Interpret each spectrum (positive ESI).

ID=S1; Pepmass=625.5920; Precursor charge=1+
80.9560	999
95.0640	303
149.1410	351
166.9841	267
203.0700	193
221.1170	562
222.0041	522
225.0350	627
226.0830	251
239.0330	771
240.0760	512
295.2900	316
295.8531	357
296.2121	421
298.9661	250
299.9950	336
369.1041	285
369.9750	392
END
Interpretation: Unknown. Retention time: 43.9 min.

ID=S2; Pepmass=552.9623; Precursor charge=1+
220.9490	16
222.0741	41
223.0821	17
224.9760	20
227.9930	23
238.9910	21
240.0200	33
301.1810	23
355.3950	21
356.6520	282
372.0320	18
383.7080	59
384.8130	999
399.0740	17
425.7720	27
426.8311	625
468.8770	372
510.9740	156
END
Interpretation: Reads as inorganic or metal-containing ion. Retention time: 44.0 min.

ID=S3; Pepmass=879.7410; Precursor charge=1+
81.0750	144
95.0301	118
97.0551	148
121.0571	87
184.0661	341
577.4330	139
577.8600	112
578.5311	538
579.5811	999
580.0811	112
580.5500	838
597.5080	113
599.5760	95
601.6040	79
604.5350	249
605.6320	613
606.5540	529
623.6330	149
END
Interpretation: Tentative composition C57H99O6+. This ion alone may not settle the call. Retention time: 44.0 min.

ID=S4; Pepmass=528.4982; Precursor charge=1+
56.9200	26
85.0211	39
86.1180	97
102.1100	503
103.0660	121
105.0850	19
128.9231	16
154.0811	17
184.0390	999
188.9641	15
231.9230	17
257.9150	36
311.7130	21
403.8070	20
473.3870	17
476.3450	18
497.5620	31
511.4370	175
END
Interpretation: Tentative composition C32H66NO4+. Retention time: 44.0 min.

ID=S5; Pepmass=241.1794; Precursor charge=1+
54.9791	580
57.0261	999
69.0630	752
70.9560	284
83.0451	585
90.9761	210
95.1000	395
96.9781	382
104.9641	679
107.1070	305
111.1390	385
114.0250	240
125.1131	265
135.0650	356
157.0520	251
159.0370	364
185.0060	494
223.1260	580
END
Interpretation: Unassigned. Retention time: 44.0 min.

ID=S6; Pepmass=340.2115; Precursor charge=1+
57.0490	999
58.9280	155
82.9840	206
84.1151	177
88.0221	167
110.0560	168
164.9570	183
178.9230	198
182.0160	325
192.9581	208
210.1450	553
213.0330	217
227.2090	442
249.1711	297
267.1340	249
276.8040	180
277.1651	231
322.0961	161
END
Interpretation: Tentative composition C18H30NO5+. Retention time: 44.0 min.

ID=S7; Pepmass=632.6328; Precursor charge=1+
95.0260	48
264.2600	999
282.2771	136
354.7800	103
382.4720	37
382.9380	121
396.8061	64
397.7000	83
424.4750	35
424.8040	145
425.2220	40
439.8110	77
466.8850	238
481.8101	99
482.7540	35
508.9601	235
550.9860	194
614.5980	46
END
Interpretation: Tentative composition C42H82NO2+. A better scan would help confirm this. Much of the strong signal is not assigned to this ion. Retention time: 44.0 min.

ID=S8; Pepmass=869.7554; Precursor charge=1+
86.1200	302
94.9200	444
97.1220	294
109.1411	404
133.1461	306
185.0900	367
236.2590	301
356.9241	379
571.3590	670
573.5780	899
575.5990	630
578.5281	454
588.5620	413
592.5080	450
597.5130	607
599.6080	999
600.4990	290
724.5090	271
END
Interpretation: Tentative composition C54H102NaO6+. A better scan would help confirm this. Much of the strong signal is not assigned to this ion. Retention time: 44.0 min.

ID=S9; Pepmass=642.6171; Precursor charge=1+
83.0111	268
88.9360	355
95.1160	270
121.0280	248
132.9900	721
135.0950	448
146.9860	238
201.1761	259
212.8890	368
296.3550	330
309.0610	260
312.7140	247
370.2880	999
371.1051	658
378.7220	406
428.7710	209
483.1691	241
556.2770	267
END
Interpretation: Tentative composition C43H80NO2+. A better scan would help confirm this. Much of the strong signal is not assigned to this ion. Retention time: 44.0 min.

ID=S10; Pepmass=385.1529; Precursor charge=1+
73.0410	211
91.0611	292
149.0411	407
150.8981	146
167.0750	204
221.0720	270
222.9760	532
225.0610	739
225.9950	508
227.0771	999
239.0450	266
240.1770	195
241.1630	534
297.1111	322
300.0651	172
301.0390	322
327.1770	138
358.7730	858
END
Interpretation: Unassigned. Retention time: 44.1 min.

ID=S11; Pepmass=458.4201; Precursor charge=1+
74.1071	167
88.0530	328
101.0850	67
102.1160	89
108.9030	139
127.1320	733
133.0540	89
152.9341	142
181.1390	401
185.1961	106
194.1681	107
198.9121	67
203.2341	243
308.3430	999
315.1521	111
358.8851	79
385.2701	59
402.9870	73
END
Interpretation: Tentative composition C27H56NO4+. Much of the strong signal is not assigned to this ion. Retention time: 44.1 min.

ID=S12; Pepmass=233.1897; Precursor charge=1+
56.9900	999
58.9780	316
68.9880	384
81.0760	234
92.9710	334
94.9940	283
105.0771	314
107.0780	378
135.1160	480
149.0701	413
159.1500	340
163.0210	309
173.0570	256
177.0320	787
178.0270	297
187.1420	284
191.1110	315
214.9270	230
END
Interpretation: Unassigned. Retention time: 44.1 min.

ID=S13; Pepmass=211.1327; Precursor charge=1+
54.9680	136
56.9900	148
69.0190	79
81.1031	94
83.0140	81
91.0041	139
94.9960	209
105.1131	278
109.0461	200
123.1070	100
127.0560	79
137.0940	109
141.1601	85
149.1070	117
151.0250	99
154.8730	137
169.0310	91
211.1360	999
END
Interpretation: No confident match or formula. Retention time: 44.1 min.

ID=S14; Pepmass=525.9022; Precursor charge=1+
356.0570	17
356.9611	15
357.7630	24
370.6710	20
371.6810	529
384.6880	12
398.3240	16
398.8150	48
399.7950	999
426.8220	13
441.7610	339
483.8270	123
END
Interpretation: Reads as inorganic or metal-containing ion. Retention time: 44.1 min.

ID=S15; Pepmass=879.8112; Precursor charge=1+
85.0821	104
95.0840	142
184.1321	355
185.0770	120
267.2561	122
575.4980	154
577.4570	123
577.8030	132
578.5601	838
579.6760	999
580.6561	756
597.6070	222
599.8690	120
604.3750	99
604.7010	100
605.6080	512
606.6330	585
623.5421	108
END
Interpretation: Tentative composition C54H107N2O6+. This ion alone may not settle the call. Retention time: 44.1 min.

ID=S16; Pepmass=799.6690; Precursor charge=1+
86.0290	107
88.0851	26
104.0661	24
121.1121	18
125.0521	14
142.0530	269
146.9251	13
184.0161	999 (C7H7NO3P+)
185.1550	46
311.1641	12
324.2660	15
414.2030	14
515.2570	22
523.4291	12
540.7590	12
619.7421	13
626.5721	17
641.7531	27
END
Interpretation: Tentative composition C46H92N2O6P+. Retention time: 44.2 min.

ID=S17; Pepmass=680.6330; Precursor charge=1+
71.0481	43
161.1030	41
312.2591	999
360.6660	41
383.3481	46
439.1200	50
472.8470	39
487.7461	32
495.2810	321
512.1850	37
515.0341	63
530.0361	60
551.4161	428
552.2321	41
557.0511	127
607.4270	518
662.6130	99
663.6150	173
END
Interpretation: Tentative composition C46H82NO2+. A better scan would help confirm this. Retention time: 44.2 min.

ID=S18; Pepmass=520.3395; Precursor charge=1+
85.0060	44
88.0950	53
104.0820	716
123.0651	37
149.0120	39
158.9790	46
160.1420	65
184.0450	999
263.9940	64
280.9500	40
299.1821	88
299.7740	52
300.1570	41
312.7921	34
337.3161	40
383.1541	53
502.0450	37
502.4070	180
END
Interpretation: Tentative composition C26H51NO7P+. A better scan would help confirm this. Retention time: 44.2 min.

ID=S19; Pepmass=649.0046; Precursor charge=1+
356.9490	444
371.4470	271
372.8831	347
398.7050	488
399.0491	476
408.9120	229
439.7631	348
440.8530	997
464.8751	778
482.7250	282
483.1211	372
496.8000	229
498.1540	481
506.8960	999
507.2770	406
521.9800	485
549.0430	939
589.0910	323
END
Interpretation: Reads as inorganic or metal-containing ion. Retention time: 44.2 min.

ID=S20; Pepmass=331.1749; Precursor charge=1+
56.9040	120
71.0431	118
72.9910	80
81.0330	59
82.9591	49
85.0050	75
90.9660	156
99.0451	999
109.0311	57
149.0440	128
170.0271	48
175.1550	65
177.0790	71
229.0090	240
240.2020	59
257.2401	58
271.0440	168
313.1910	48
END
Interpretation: Unknown. Retention time: 44.3 min.

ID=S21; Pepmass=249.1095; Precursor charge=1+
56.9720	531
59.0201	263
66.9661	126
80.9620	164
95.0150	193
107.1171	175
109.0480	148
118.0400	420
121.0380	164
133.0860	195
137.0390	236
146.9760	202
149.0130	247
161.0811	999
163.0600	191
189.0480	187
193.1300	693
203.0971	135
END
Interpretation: Tentative composition C12H18NaO4+. This ion alone may not settle the call. Much of the strong signal is not assigned to this ion. Retention time: 44.3 min.

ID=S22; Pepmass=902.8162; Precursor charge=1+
73.9831	84
83.0141	103
95.0830	174
97.0740	72
109.0420	78
121.0731	63
135.1420	65
151.0580	147
184.1270	144
265.2851	119
415.4111	82
602.5950	95
603.5430	599
604.6141	921
605.5361	999 (C38H71NO4+•)
606.0520	210
606.5790	122 (C39H76NO3+)
607.6590	227
END
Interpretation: Tentative composition C57H108NO6+. Retention time: 44.3 min.

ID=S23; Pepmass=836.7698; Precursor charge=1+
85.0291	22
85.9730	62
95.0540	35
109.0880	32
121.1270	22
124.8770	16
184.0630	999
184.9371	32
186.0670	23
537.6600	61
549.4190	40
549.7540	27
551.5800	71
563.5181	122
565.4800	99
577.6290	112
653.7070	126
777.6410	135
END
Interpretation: Tentative composition C52H102NO6+. A better scan would help confirm this. Much of the strong signal is not assigned to this ion. Retention time: 44.3 min.

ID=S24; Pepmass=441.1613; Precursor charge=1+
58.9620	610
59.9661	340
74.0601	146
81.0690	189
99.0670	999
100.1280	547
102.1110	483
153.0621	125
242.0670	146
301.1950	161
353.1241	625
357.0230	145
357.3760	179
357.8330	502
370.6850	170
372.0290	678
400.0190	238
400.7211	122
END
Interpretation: No confident match or formula. Retention time: 44.3 min.

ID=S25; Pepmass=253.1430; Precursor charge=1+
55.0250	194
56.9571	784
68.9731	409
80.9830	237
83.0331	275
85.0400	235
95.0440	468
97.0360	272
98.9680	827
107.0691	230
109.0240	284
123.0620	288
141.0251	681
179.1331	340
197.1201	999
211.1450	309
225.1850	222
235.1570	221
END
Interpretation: No confident match or formula. Retention time: 44.4 min.

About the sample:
Organism or sample type: Homo sapiens
Acquired on: Orbitrap Eclipse
Study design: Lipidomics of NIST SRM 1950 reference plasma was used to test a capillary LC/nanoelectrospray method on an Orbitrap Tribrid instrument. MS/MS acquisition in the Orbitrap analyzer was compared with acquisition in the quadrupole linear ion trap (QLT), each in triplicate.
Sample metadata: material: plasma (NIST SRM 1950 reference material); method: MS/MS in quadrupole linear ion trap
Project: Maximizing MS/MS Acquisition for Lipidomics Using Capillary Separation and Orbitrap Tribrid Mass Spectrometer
